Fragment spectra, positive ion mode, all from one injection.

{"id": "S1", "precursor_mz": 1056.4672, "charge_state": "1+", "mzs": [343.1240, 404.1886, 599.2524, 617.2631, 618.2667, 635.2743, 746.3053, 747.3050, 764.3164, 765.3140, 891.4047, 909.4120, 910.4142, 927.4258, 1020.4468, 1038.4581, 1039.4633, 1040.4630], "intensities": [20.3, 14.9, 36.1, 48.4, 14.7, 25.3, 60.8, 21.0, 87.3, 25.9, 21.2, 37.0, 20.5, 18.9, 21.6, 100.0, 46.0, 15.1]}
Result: Neutral losses: H2O to 1038.4581, 2 H2O to 1020.4468, C5H7NO3 to 927.4258. Formula: undetermined. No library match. Retention 79.5 min. Collision energy 35.

{"id": "S2", "precursor_mz": 661.3785, "charge_state": "1+", "mzs": [337.2746, 353.2465, 371.2574, 389.2695, 394.9145, 421.2947, 427.2839, 445.2953, 463.3062, 481.3173, 517.7204, 519.2135, 560.3262, 563.8373, 610.5657, 612.6484, 614.3017, 614.7429], "intensities": [31.6, 10.1, 16.0, 7.8, 7.6, 13.0, 8.6, 41.4, 41.0, 100.0, 17.0, 15.2, 10.6, 9.8, 8.2, 13.6, 16.2, 14.4], "assignment": ["C21H37O3+", "C24H33O2+", "", "C24H37O4+", "", "C25H41O5+", "", "", "C27H43O6+", "C27H45O7+", "", "", "", "", "", "", "", ""]}
Result: Ion formula probably C33H57O13+. Retention 76.1 min. Collision energy 35.

{"id": "S3", "precursor_mz": 451.2840, "charge_state": "1+", "mzs": [283.1329, 300.1960, 309.1486, 321.1484, 325.1432, 335.1648, 339.1593, 353.1745, 366.2194, 379.2277, 380.2345, 381.2423, 395.2581, 402.2552, 407.2581, 420.2658, 423.2899, 433.2742], "intensities": [15.3, 32.7, 20.0, 18.1, 12.0, 11.4, 13.2, 12.6, 17.8, 10.4, 21.4, 73.9, 100.0, 13.4, 10.4, 14.5, 13.7, 29.2], "assignment": ["C18H19O3+", "", "C20H21O3+", "C21H21O3+", "C20H21O4+", "C22H23O3+", "C21H23O4+", "C22H25O4+ (loss of C7H14)", "C24H30O3+•", "C25H31O3+ (loss of C4H8O)", "C25H32O3+•", "C25H33O3+ (loss of C4H6O)", "C26H35O3+ (loss of C3H4O)", "C28H34O2+•", "C27H35O3+ (loss of C2H4O)", "C28H36O3+•", "C28H39O3+ (loss of CO)", "C29H37O3+ (loss of H2O)"]}
Result: Ion formula probably C29H39O4+. Retention 85.5 min. Collision energy 35.

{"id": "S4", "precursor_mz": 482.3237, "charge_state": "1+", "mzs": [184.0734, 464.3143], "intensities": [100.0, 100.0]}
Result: Neutral losses: H2O to 464.3143. Formula candidates: C23H49NO7P+ 0.85; C28H45NNaO4+ 0.14. Top candidate: [M+H]+ of C23H48NO7P. Assuming C23H49NO7P+: assigned ions: 464.3143 C23H47NO6P+, 184.0734 C5H15NO4P+. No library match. Retention 82.3 min. Collision energy 35.

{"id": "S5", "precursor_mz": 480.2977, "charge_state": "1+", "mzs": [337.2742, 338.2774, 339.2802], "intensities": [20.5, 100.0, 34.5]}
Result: Ion formula probably C23H45NO7P+. The selected precursor is its M+2 isotope peak. Retention 78.6 min. Collision energy 35.

{"id": "S6", "precursor_mz": 522.2824, "charge_state": "1+", "mzs": [337.2738], "intensities": [100.0], "assignment": ["C21H37O3+"]}
Result: Ion formula probably C24H45NO9P+. Retention 83.9 min. Collision energy 35.

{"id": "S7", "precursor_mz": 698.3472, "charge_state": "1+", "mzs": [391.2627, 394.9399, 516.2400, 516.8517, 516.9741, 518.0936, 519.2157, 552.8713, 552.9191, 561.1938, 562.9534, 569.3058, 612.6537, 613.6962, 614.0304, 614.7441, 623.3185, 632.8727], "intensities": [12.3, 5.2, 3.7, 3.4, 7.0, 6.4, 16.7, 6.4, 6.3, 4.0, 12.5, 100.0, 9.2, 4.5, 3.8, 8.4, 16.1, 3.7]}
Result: Neutral losses: C5H7NO3 to 569.3058. Formula candidates: C45H48NO6+ 0.16. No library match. Retention 80.8 min. Collision energy 35.

{"id": "S8", "precursor_mz": 522.2820, "charge_state": "1+", "mzs": [337.2741], "intensities": [100.0], "assignment": ["C21H37O3+"]}
Result: Ion formula probably C24H45NO9P+. Retention 84.8 min. Collision energy 35.

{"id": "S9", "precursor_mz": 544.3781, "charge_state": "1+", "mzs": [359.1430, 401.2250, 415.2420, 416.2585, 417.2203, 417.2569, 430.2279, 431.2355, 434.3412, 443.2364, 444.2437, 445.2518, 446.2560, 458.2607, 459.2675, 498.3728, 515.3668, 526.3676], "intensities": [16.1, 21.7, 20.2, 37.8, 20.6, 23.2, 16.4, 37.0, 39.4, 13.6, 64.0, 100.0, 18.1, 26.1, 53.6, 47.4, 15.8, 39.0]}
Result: Neutral losses: H2O to 526.3676, CH2O2 to 498.3728. Formula: undetermined. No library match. Retention 86.9 min. Collision energy 35.

{"id": "S10", "precursor_mz": 452.2276, "charge_state": "1+", "mzs": [158.9638, 311.2583, 316.8235, 394.9181, 399.1846, 417.1918, 434.2672, 435.2020], "intensities": [4.2, 49.0, 3.3, 6.2, 7.3, 100.0, 16.8, 43.8], "assignment": ["", "", "", "", "", "C23H29O7+ (loss of H2O + NH3)", "", "C23H31O8+ (loss of NH3)"]}
Result: Ion formula probably C23H34NO8+. Retention 76.4 min. Collision energy 35.

{"id": "S11", "precursor_mz": 341.2500, "mzs": [149.1325, 205.1960, 245.1568, 245.2259, 247.2421, 259.1729, 299.2039, 305.2297, 323.2404], "intensities": [3.6, 3.1, 8.8, 3.0, 25.1, 5.5, 3.5, 3.9, 100.0], "assignment": ["", "", "C13H25O2S+ (loss of C7H12)", "", "C18H31+ (loss of C2H6O2S)", "C14H27O2S+ (loss of C6H10)", "", "", "C20H35OS+ (loss of H2O)"]}
Result: C20H37O2S+; most likely C20H36O2S as [M+H]+. No structure assigned. Retention 86.4 min. Collision energy 35.
Ranked candidates for C20H36O2S [M+H]+: 2-[(9Z,12Z)-octadeca-9,12-dienyl]sulfanylacetic acid, CCCCCC=CCC=CCCCCCCCCSCC(=O)O, p=0.18; something else, p=0.82

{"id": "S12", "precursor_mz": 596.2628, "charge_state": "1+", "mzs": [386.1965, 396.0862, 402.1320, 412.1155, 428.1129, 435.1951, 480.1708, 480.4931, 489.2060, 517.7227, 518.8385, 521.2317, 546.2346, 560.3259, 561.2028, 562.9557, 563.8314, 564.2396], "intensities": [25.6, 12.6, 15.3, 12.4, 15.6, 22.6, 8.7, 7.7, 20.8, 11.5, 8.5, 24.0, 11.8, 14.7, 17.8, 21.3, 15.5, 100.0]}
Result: Neutral losses: C2H5NO2 to 521.2317. Formula candidates: C36H38NO7+ 0.22. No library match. Retention 75.8 min. Collision energy 35.

{"id": "S13", "precursor_mz": 449.2658, "charge_state": "1+", "mzs": [316.1915, 337.2742, 372.1826, 431.2564], "intensities": [3.6, 100.0, 4.5, 9.0], "assignment": ["", "C21H37O3+", "", "C22H40O6P+ (loss of H2O)"]}
Result: [M+H]+ of C22H41O7P; a weak lead is CCCCCC=CCC=CCCCCCCCC(=O)OCC(O)COP(=O)(O)OC or something close to it. Likely class: Glycerophospholipids. Retention 86.3 min. Collision energy 35.
Ranked candidates for C22H41O7P [M+H]+: CCCCCC=CCC=CCCCCCCCC(=O)OCC(O)COP(=O)(O)OC, p=0.69; something else, p=0.31

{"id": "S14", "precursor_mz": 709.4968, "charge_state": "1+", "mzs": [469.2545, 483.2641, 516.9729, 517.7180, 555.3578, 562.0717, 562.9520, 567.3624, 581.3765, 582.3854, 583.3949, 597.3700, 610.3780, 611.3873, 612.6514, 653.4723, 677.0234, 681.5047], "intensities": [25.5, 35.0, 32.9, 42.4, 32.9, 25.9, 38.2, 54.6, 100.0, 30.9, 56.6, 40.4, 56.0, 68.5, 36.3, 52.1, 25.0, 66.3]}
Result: Formula candidates: C51H65O2+ 0.09. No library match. Retention 87.1 min. Collision energy 35.

{"id": "S15", "precursor_mz": 635.4404, "charge_state": "1+", "mzs": [409.2492, 517.7206, 518.0918, 520.3404, 520.7118, 560.3215, 561.2025, 561.6416, 563.8372, 585.4073, 603.1873, 603.4209, 612.6463, 614.3057, 615.7883, 617.4337], "intensities": [23.3, 12.1, 4.6, 4.1, 3.5, 3.4, 8.5, 3.0, 5.7, 24.1, 3.3, 5.7, 7.3, 3.4, 5.9, 100.0], "assignment": ["C25H33N2O3+", "", "", "C33H46NO4+", "", "", "", "", "", "C38H53N2O3+ (loss of CH6O2)", "", "", "", "", "", "C39H57N2O4+ (loss of H2O)"]}
Result: Ion formula probably C39H59N2O5+. Retention 81.8 min. Collision energy 35.

{"id": "S16", "precursor_mz": 403.2232, "charge_state": "1+", "mzs": [251.1029, 257.1537, 272.1641, 273.1731, 274.1804, 289.1916, 290.1756, 305.1863, 307.2023, 316.1548, 333.1815, 340.1914, 357.2181, 358.2017, 368.1856, 375.2285, 385.2126, 386.1967], "intensities": [21.6, 28.7, 12.8, 9.1, 48.1, 13.6, 21.2, 18.7, 12.5, 20.1, 25.9, 18.2, 12.9, 18.4, 11.1, 99.5, 37.3, 100.0], "assignment": ["C12H15N2O4+", "C17H21O2+", "C17H22NO2+", "", "C17H24NO2+", "C17H25N2O2+", "C17H24NO3+", "C17H25N2O3+ (loss of C5H6O2)", "C17H27N2O3+ (loss of C5H4O2)", "C18H22NO4+ (loss of C4H9NO)", "C18H25N2O4+ (loss of C4H6O)", "C21H26NO3+ (loss of CH5NO2)", "C21H29N2O3+ (loss of CH2O2)", "C21H28NO4+ (loss of CH3NO)", "C22H26NO4+ (loss of H2O + NH3)", "C21H31N2O4+ (loss of CO)", "C22H29N2O4+ (loss of H2O)", "C22H28NO5+ (loss of NH3)"]}
Result: C22H31N2O5+; most likely C22H30N2O5 as [M+H]+. No structure assigned. Retention 77.8 min. Collision energy 35.

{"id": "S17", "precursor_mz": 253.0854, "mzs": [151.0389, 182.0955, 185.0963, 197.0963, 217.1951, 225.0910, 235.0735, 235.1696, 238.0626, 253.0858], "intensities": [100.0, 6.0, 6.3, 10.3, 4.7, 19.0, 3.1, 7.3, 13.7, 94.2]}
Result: Neutral losses: CO to 225.0910. Formula candidates: C16H13O3+ 0.93. Assuming C16H13O3+: fragments: 225.0910 C15H13O2+, 197.0963 C14H13O+, 151.0389 C8H7O3+. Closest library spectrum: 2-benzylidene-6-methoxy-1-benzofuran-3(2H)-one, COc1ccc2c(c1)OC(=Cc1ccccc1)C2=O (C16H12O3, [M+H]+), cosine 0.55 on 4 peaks; too weak to name it. Retention 82.7 min. Collision energy 35.

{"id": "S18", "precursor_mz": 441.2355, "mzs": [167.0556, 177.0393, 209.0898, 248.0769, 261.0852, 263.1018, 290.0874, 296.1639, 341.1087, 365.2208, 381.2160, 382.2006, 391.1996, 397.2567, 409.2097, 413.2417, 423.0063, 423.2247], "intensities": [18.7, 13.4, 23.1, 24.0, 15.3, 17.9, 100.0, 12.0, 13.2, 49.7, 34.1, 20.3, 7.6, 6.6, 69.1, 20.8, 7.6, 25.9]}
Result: Neutral losses: H2O to 423.2247, CO to 413.2417, CH4O to 409.2097, C2H4O2 to 381.2160. Formula candidates: C23H34N2NaO5+ 0.15. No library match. Retention 78.2 min. Collision energy 35.

{"id": "S19", "precursor_mz": 627.2216, "charge_state": "1+", "mzs": [299.0921, 351.0869, 352.0904, 365.1025, 366.1059, 471.1454, 489.1556, 490.1588, 507.1660, 609.2141], "intensities": [5.9, 100.0, 26.3, 14.3, 3.8, 6.3, 50.5, 20.4, 3.4, 5.4], "assignment": ["C17H15O5+", "C20H15O6+", "", "C21H17O6+", "", "C28H23O7+", "C28H25O8+", "", "", "C36H33O9+ (loss of H2O)"]}
Result: Ion formula probably C36H35O10+. Retention 78.3 min. Collision energy 35.
Ranked candidates for C36H34O10 [M+H]+: Acredinone A, COc1cccc(OC)c1C(=O)c1c(O)cc(C)c(OC)c1C1=C(c2c(OC)cccc2OC)c2c(O)cc(C)c(OC)c2C1=O, p=0.20; something else, p=0.80

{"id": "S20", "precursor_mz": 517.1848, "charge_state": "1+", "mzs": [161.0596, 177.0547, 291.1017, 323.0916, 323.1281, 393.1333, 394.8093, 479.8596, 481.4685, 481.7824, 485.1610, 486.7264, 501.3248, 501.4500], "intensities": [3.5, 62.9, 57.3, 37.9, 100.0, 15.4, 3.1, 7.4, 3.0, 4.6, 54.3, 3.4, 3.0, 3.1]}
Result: Formula candidates: C30H29O8+ 0.63. Assuming C30H29O8+: peaks explained: 485.1610 C29H25O7+, 393.1333 C23H21O6+, 323.1281 C20H19O4+, 323.0916 C19H15O5+, 291.1017 C19H15O3+, 177.0547 C10H9O3+. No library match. Retention 75.6 min. Collision energy 35.

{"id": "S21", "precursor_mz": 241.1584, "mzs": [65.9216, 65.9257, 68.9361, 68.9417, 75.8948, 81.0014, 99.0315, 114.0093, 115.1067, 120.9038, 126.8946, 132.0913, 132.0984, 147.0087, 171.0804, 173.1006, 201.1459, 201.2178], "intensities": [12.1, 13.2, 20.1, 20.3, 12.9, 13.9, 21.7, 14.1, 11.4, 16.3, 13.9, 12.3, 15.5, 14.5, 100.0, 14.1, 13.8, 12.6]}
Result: Ion formula probably C17H21O+. Much of the strong signal is not assigned to this ion. Retention 83.5 min. Collision energy 35.

{"id": "S22", "precursor_mz": 449.2658, "charge_state": "1+", "mzs": [337.2741, 431.2566], "intensities": [100.0, 11.4], "assignment": ["C21H37O3+", "C22H40O6P+ (loss of H2O)"]}
Result: [M+H]+ of C22H41O7P; a weak lead is CCCCCC=CCC=CCCCCCCCC(=O)OCC(O)COP(=O)(O)OC or something close to it. Retention 84.3 min. Collision energy 35.
Ranked candidates for C22H41O7P [M+H]+: CCCCCC=CCC=CCCCCCCCC(=O)OCC(O)COP(=O)(O)OC, p=0.51; CCCCCC=CCC=CCCCCCCCC(=O)OC(CO)COP(=O)(O)OC (in silico), p=0.06; something else, p=0.43

{"id": "S23", "precursor_mz": 449.2657, "charge_state": "1+", "mzs": [337.1468, 337.2740, 343.2388, 431.2573], "intensities": [4.1, 100.0, 6.5, 6.5], "assignment": ["", "C21H37O3+", "C19H36O3P+", "C22H40O6P+ (loss of H2O)"]}
Result: [M+H]+ of C22H41O7P; a weak lead is CCCCCC=CCC=CCCCCCCCC(=O)OCC(O)COP(=O)(O)OC or something close to it. Retention 85.6 min. Collision energy 35.
Ranked candidates for C22H41O7P [M+H]+: CCCCCC=CCC=CCCCCCCCC(=O)OCC(O)COP(=O)(O)OC, p=0.51; something else, p=0.49

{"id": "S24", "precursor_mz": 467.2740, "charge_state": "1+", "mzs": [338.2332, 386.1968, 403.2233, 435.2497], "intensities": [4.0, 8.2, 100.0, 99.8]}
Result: Neutral losses: CH4O to 435.2497. Formula candidates: C24H39N2O7+ 0.70. Top candidate: [M+H]+ of C24H38N2O7. Assuming C24H39N2O7+: main product ions: 435.2497 C23H35N2O6+, 403.2233 C22H31N2O5+, 386.1968 C22H28NO5+, 338.2332 C19H32NO4+. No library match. Retention 78.8 min. Collision energy 35.

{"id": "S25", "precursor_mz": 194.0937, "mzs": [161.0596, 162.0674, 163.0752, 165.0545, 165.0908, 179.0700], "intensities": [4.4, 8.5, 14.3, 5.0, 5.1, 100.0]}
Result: Reads as calcium adduct ion (CaC5H18N2O3+). Retention 82.9 min. Collision energy 35.

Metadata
Listed for the study as a whole: Petroselinum crispum, blank sample
MS platform: LTQ-FT (Thermo Fisher Scientific)
This injection: organism: Petroselinum crispum; treatment: cultivation shelf grown; tissue: root
Study: LC-MS analysis of parsley
Repository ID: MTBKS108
